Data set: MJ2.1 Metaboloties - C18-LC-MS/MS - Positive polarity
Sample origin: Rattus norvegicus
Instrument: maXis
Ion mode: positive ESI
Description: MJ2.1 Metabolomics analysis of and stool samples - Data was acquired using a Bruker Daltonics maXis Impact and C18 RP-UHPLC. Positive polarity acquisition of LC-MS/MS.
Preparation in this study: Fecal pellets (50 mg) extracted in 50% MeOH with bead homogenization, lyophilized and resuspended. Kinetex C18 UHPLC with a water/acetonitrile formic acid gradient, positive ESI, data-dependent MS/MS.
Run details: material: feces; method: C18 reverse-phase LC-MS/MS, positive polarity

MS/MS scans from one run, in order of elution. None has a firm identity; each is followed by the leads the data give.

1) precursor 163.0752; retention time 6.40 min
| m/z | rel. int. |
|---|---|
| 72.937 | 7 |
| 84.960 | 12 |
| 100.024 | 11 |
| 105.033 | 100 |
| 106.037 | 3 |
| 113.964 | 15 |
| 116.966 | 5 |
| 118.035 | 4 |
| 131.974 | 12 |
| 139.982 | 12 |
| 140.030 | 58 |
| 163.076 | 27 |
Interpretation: The ion is C10H11O2+.

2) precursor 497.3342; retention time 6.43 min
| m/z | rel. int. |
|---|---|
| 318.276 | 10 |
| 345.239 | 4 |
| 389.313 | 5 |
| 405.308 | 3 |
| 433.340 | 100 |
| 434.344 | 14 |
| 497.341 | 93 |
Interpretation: Formula candidates: C23H50N2O7P+ (85% of fragment height).

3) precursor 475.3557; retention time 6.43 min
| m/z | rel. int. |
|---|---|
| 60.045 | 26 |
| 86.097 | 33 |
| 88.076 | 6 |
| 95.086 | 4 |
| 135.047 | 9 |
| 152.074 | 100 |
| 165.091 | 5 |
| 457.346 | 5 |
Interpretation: By mass alone: 88.076 C4H10NO+, 86.097 C5H12N+, 60.045 C2H6NO+. Often a marker: 86.097 (leucine or isoleucine immonium); isomers are possible. Formula candidates: C25H51N2O4S+ (94% of fragment height).

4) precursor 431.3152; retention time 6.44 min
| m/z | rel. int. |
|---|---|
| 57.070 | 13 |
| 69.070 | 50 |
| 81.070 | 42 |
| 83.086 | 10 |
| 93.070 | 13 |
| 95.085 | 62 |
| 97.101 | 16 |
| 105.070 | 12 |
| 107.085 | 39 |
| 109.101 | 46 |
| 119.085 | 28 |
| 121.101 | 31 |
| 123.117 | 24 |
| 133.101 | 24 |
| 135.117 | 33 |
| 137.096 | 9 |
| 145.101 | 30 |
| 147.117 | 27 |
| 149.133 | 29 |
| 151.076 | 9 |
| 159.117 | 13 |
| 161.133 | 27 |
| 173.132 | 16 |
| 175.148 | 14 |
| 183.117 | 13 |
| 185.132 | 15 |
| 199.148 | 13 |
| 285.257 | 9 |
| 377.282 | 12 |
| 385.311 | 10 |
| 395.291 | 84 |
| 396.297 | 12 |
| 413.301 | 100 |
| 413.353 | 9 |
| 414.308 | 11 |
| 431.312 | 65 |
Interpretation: By mass alone: 173.132 C13H17+, 161.133 C12H17+, 159.117 C12H15+, 149.133 C11H17+, 147.117 C11H15+, 145.101 C11H13+, 135.117 C10H15+, 133.101 C10H13+, 123.117 C9H15+, 121.101 C9H13+, 119.085 C9H11+, 109.101 C8H13+, 107.085 C8H11+, 105.070 C8H9+, 97.101 C7H13+, 95.085 C7H11+, 93.070 C7H9+, 83.086 C6H11+, 81.070 C6H9+, 69.070 C5H9+, 57.070 C4H9+.

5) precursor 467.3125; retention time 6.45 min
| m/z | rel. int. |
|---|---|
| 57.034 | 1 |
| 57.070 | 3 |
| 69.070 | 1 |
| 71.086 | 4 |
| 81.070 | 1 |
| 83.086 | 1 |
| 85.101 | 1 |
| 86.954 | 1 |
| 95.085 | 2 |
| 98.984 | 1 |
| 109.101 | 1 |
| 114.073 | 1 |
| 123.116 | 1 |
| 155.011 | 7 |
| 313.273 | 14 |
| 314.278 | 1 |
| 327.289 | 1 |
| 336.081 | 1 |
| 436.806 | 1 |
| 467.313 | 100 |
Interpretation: Tentative composition C28H44NaO4+. Another ion of the same compound would help confirm this. Estimated probability 0.89.
Assigned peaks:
  57.034: C3H5O+
  57.070: C4H9+
  69.070: C5H9+
  71.086: C5H11+
  81.070: C6H9+
  83.086: C6H11+
  85.101: C6H13+
  95.085: C7H11+
  109.101: C8H13+
  123.116: C9H15+
  313.273: C19H37O3+
  327.289: C20H39O3+
  467.313: C28H44NaO4+ precursor

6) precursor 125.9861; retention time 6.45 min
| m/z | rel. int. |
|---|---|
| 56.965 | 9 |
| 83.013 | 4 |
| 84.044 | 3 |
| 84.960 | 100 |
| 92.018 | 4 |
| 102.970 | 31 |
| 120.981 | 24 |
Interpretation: Reads as calcium adduct ion (CaC3H4NO2+). Estimated probability 0.65.

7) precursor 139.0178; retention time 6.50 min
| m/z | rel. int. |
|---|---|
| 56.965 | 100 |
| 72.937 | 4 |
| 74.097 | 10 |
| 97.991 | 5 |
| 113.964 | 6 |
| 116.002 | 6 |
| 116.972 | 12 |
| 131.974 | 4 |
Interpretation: Likely inorganic or metal-containing ion. Estimated probability 0.80.

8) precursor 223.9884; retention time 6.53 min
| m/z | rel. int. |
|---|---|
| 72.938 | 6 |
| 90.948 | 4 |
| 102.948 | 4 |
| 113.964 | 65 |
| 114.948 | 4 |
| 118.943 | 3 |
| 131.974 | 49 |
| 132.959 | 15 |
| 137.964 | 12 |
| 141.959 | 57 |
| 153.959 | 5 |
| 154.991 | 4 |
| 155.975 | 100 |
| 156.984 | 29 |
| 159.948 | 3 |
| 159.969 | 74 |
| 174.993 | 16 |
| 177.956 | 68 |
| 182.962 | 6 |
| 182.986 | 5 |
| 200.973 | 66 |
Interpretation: Likely inorganic or metal-containing ion. Estimated probability 0.80.
